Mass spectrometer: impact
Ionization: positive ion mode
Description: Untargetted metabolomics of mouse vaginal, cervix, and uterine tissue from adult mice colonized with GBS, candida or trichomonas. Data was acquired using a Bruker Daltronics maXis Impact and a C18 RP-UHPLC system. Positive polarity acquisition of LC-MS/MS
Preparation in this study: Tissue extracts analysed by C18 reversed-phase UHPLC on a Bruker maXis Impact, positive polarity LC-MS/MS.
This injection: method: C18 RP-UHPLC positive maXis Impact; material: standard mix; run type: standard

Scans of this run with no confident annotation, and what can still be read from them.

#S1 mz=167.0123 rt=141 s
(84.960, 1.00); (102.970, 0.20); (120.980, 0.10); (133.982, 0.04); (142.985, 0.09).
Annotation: Reads as inorganic or metal-containing ion. (p = 0.80)

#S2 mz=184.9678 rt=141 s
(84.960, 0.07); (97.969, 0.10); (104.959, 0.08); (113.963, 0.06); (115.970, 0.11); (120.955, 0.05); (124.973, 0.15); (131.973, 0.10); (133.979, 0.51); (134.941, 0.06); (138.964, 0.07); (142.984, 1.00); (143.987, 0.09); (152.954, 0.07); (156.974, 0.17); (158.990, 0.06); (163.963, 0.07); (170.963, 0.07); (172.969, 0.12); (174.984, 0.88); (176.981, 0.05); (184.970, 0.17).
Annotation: Reads as inorganic or metal-containing ion. (p = 0.80)

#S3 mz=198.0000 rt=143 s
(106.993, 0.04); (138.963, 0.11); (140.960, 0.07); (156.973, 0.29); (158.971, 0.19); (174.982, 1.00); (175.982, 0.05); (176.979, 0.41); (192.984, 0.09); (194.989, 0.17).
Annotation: Reads as inorganic or metal-containing ion. (p = 0.80)

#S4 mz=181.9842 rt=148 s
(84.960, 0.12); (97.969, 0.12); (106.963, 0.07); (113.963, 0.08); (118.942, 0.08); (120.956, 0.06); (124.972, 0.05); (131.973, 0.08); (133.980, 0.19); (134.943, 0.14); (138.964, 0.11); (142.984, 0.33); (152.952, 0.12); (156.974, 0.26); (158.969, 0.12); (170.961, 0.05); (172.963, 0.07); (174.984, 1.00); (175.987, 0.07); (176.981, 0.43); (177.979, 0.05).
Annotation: Reads as inorganic or metal-containing ion. (p = 0.80)

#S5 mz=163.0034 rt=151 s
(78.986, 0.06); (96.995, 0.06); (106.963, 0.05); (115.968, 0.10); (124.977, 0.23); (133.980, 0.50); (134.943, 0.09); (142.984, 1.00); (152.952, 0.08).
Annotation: Reads as inorganic or metal-containing ion. (p = 0.80)

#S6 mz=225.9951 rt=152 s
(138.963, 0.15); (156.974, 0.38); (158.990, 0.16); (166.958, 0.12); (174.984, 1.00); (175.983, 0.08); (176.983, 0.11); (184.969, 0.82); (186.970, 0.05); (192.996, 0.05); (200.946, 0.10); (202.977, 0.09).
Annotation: Reads as inorganic or metal-containing ion. (p = 0.80)

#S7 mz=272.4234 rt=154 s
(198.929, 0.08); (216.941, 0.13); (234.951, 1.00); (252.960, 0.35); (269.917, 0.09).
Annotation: Reads as inorganic or metal-containing ion. (p = 0.80)

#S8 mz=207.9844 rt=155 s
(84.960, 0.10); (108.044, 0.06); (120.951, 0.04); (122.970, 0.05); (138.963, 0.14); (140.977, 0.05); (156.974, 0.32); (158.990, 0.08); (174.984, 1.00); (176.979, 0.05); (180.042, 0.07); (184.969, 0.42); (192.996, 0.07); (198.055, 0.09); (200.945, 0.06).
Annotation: Reads as inorganic or metal-containing ion. (p = 0.80)

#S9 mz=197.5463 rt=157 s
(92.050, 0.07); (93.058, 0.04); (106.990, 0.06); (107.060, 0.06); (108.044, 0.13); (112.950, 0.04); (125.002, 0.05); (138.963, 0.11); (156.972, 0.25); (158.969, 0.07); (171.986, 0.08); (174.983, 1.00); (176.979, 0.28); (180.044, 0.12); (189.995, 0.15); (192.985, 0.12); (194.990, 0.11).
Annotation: Unassigned.

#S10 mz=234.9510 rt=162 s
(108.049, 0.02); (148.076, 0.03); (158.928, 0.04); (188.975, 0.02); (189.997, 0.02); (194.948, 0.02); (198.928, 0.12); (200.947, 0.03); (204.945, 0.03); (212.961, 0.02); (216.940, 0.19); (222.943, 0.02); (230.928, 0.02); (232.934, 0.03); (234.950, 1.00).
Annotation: Reads as inorganic or metal-containing ion. (p = 0.80)

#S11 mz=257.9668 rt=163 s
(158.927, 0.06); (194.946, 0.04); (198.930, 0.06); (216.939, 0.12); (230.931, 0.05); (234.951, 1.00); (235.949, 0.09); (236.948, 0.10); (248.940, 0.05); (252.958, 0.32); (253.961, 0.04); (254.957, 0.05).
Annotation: Reads as inorganic or metal-containing ion. (p = 0.80)

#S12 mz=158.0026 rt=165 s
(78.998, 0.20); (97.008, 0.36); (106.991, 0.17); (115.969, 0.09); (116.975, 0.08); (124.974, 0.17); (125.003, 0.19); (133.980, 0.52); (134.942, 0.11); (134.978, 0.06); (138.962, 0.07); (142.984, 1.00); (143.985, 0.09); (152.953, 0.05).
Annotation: Reads as inorganic or metal-containing ion. (p = 0.80)

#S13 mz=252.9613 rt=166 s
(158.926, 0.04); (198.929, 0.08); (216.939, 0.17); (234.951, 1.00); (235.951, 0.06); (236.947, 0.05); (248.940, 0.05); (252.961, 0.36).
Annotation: Reads as inorganic or metal-containing ion. (p = 0.80)

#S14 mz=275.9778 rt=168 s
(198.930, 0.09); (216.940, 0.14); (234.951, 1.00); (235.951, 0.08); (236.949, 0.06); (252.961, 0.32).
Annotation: Reads as inorganic or metal-containing ion. (p = 0.80)

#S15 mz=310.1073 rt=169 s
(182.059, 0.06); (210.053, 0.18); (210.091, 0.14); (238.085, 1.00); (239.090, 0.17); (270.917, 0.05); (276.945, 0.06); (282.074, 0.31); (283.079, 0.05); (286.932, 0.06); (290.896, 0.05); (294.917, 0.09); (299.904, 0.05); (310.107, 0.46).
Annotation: Tentative formulas, best first: C10H20N3O6S+, score 0.09.

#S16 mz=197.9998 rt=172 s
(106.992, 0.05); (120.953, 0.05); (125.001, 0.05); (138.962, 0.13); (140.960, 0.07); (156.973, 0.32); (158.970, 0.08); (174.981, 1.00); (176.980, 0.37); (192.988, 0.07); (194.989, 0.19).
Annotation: Reads as inorganic or metal-containing ion. (p = 0.80)

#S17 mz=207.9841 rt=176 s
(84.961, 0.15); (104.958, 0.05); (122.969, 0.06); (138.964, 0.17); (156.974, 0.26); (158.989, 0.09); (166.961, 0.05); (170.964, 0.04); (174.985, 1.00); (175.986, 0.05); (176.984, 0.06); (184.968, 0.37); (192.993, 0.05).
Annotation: Reads as inorganic or metal-containing ion. (p = 0.80)

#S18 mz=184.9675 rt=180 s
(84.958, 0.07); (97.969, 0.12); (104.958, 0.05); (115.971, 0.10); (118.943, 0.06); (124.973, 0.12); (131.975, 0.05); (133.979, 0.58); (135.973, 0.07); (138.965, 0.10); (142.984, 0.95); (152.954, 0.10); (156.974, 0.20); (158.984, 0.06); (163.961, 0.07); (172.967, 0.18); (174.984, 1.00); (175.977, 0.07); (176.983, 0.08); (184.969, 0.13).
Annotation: Reads as inorganic or metal-containing ion. (p = 0.80)

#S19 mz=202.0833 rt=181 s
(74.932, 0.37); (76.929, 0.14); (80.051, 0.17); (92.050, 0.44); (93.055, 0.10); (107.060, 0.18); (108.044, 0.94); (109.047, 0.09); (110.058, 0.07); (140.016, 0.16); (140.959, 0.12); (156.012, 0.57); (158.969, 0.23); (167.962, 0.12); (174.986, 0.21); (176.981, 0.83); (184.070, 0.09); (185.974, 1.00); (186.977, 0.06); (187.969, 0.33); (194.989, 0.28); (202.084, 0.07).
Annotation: Ion formula C10H13NNaO2+; adduct and structure open. Another ion of the same compound would help confirm this. Some main peaks are unassigned, so the spectrum may be mixed.

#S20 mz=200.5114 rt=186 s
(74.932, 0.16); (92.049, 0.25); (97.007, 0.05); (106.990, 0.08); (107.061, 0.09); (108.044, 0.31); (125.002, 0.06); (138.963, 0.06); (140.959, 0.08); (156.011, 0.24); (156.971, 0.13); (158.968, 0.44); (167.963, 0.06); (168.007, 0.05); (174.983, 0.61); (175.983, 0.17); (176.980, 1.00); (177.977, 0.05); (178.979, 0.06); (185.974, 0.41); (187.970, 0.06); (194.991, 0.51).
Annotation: Reads as inorganic or metal-containing ion. (p = 0.80)

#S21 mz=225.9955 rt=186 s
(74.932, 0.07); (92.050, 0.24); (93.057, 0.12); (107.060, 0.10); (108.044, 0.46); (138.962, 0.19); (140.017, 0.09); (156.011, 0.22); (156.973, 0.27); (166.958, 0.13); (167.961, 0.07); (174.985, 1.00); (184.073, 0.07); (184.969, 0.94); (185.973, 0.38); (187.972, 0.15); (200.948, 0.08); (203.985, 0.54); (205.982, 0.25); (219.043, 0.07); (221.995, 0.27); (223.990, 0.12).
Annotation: Reads as inorganic or metal-containing ion. This scan alone may not settle the call. (p = 0.78)

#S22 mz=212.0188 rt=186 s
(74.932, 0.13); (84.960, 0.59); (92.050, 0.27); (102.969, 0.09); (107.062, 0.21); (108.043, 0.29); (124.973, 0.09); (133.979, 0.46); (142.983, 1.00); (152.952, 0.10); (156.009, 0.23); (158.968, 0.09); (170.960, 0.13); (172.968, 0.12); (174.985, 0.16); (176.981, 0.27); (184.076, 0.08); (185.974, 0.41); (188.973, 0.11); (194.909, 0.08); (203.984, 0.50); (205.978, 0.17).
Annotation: Reads as inorganic or metal-containing ion. (p = 0.80)
